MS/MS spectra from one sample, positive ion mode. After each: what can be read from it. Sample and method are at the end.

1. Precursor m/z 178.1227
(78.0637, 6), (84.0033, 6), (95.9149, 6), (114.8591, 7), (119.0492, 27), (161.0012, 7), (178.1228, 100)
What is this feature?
Tentative composition C11H16NO+. RT 330 s.

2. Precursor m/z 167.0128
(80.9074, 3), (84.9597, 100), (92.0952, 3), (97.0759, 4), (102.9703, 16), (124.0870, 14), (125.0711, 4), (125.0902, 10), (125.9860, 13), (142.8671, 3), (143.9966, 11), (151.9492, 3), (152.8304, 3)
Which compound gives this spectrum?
Probably not a sample metabolite as such: calcium adduct ion, CaC5H7N2O2+. Estimated probability 0.89. RT 331 s.

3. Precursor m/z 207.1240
(52.9756, 2), (83.0603, 8) [C4H7N2+ loss of C6H8N2O], (109.0507, 2), (109.0566, 2), (124.0869, 14) [C6H10N3+ loss of C4H5NO], (148.0872, 11) [C8H10N3+ loss of C2H5NO], (165.1136, 100) [C8H13N4+ loss of C2H2O], (166.0977, 14) [C8H12N3O+ loss of C2H3N], (177.7882, 2), (207.1244, 18) [C10H15N4O+ precursor]
Annotation?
Likely formula C10H14N4O ([M+H]+, ion C10H15N4O+). Estimated probability 0.80. RT 331 s.

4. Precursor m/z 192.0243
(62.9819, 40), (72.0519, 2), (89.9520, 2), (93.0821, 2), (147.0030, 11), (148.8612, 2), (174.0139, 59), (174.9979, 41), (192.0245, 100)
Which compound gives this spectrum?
Losses from the precursor: NH3 to 174.9979, H2O to 174.0139, CH3NO to 147.0030, C5H7NO3 to 62.9819. RT 331 s.

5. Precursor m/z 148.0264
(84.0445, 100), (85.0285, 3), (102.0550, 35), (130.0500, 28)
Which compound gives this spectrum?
Low-mass fragments fit 84.0445 C4H6NO+. Commonly read as 84.0445 (glutamate or glutamine fragment), though other structures fit. RT 332 s.

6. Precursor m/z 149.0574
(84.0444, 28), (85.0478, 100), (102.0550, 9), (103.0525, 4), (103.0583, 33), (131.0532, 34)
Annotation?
Low-mass fragments fit 102.0550 C4H8NO2+, 84.0444 C4H6NO+. Commonly read as 84.0444 (glutamate or glutamine fragment), though other structures fit. RT 333 s.

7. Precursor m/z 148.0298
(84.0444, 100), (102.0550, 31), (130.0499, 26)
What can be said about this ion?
Low-mass fragments fit 102.0550 C4H8NO2+, 84.0444 C4H6NO+. Commonly read as 84.0444 (glutamate or glutamine fragment), though other structures fit. RT 333 s.

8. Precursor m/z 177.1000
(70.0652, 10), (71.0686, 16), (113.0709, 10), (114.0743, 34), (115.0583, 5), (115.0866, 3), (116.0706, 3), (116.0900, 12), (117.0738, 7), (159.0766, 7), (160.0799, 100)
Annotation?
Low-mass fragments fit 113.0709 C5H9N2O+, 70.0652 C4H8N+. RT 334 s.

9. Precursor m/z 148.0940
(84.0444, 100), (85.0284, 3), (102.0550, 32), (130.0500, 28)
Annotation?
Low-mass fragments fit 102.0550 C4H8NO2+. RT 334 s.

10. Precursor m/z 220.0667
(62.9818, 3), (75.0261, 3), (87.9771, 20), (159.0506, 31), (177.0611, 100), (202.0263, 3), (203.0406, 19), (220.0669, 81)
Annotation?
Losses from the precursor: NH3 to 203.0406, HNCO to 177.0611. RT 334 s.

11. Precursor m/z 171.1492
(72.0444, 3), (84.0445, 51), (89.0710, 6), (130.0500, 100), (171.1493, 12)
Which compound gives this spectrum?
Tentative composition C9H19N2O+. Some main peaks are unassigned, so the spectrum may be mixed. RT 335 s.

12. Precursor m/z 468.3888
(57.0701, 7) [C4H9+], (81.0462, 4), (89.0597, 100), (133.0860, 71), (136.8244, 4), (150.1562, 4), (177.1123, 16), (239.1489, 6) [C10H23O6+], (283.1746, 11) [C12H27O7+ loss of C12H27N], (286.7771, 4), (332.9591, 3), (401.0635, 3), (429.8004, 3)
Identity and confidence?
Likely formula C24H50O7 ([M+NH4]+, ion C24H54NO7+). Likely class: Organooxygen compounds. Estimated probability 0.88. RT 336 s.
Possible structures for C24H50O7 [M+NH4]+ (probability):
- Hexaethylene glycol monododecyl ether, CCCCCCCCCCCCOCCOCCOCCOCCOCCOCCO (0.09)
- CCCCCCCCCCC(C)OCCOCCOCCOCCOCCOCCO (in silico) (0.05)
- CCCCCCCC(CCCC)OCCOCCOCCOCCOCCOCCO (0.04)
- none of these (0.82)

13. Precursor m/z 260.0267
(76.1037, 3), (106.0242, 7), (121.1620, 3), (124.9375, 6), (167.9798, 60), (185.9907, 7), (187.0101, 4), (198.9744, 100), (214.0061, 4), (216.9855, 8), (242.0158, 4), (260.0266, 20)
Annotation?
Likely inorganic or metal-containing ion. Estimated probability 0.80. RT 339 s.

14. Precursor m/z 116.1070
(52.8638, 5), (53.1504, 4), (56.2918, 4), (56.4736, 4), (56.6835, 4), (57.4763, 4), (60.0446, 37) [C2H6NO+ loss of C4H8], (69.7704, 4), (70.0652, 100) [C4H8N+ loss of C2H6O], (88.3579, 5)
Which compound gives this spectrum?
The ion is C6H14NO+. Estimated probability 1.00. RT 343 s.

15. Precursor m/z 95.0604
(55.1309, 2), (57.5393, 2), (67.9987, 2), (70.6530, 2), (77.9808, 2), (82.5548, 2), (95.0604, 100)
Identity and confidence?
The ion is C5H7N2+. May be an in-source fragment. RT 343 s.

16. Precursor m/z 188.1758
(72.0808, 100) [C4H10N+ loss of C5H12N2O], (81.0061, 2), (100.0757, 87) [C5H10NO+ loss of C4H12N2], (117.1023, 19) [C5H13N2O+ loss of C4H9N], (161.0567, 2), (164.1696, 2), (165.8367, 2), (171.1493, 38) [C9H19N2O+ loss of NH3], (188.1759, 23) [C9H22N3O+ precursor]
Annotation?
Tentatively N1-Acetylspermidine, CC(=O)NCCCNCCCCN (C9H21N3O, [M+H]+). Likely class: Carboximidic acids and derivatives. Estimated probability 0.52. RT 344 s.
Possible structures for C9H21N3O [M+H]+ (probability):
- N1-Acetylspermidine, CC(=O)NCCCNCCCCN (0.52)
- N8-Acetylspermidine, CC(=O)NCCCCNCCCN (0.06)
- none of these (0.42)

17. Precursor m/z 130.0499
(57.0701, 21), (59.0606, 14), (74.0964, 26), (84.0444, 100) [C4H6NO+ loss of CH2O2], (87.9588, 4), (130.0501, 18) [C5H8NO3+ precursor]
Annotation?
The ion is C5H8NO3+. Estimated probability 1.00. RT 346 s.
Possible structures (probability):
- glutamic acid, NC(CCC(=O)O)C(=O)O as [M+H-H2O]+ (0.30)
- Pyroglutamic acid, O=C1CCC(C(=O)O)N1 as [M+H]+ (0.03)
- none of these (0.67)

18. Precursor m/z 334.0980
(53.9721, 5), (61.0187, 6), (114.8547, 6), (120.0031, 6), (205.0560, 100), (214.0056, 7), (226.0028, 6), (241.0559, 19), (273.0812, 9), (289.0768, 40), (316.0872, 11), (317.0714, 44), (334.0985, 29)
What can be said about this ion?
Losses from the precursor: NH3 to 317.0714, H2O to 316.0872, CH3NO to 289.0768, C5H7NO3 to 205.0560. Formula candidates: C17H17N3NaOS+ 0.12. RT 350 s.

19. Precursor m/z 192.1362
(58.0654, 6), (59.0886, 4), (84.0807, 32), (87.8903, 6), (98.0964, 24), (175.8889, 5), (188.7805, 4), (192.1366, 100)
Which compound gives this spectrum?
Low-mass fragments fit 98.0964 C6H12N+, 84.0807 C5H10N+, 58.0654 C3H8N+. Commonly read as 84.0807 (lysine or pipecolate immonium), though other structures fit. RT 355 s.

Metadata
Source: Komagataella phaffii
Acquired on: Q Exactive HF
Preparation in this study: HILIC separation on ACQUITY UPLC BEH Amide column (2.1x100 mm, 1.7 um); A: water, 10 mM ammonium formate, 0.1% formic acid; B: 80% acetonitrile, same additives; Q Exactive HF, data-dependent MS/MS.
Run details: carbon isotope: 12C (unlabelled); method: HILIC BEH Amide, positive mode, ddMS2, Q Exactive HF
Title: Komagataella phaffii metabolites BEH Amide 10mM HCOONH4 15min
Accession: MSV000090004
